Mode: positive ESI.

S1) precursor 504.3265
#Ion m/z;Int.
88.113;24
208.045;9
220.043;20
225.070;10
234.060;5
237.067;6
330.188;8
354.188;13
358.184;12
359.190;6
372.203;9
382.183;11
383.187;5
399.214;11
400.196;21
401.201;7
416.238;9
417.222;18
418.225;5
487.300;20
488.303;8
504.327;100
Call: Precursor loses NH3 to 487.300. Low-mass fragments fit 88.113 C5H14N+. RT = 334 s

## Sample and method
Mass spectrometer: maXis
Run type: standard
Material: synthetic N-acyl amide mixture from C22:2 fatty acid
Method: LC-MS/MS positive mode, maXis Q-ToF
Study: Synthetic mixtures of acyl amides
